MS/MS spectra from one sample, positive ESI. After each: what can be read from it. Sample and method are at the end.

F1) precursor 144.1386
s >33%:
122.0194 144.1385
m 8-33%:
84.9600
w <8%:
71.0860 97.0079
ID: Ion formula C8H18NO+; adduct and structure open. Much of the strong signal is not assigned to this ion. Retention time: 221 s.

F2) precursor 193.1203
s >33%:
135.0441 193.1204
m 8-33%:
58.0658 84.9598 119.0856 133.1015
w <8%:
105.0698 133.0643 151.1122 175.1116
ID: Fragments with one fitting formula: 151.1122 C10H15O+, 119.0856 C9H11+, 105.0698 C8H9+. Retention time: 219 s.

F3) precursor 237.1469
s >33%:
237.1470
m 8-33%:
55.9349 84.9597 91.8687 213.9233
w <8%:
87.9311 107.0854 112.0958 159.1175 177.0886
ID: Best ion formula, uncertain: C12H22NaO3+. A better scan would help confirm this. Retention time: 222 s.

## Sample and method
Source: Pseudomonas psychrophila
Mass spectrometer: Q Exactive
Preparation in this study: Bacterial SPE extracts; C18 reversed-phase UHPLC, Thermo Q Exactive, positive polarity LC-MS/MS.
Sample metadata: method: C18 RP, positive, Q Exactive
Project: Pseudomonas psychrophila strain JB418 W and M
Tags: bacteria, cheese culture
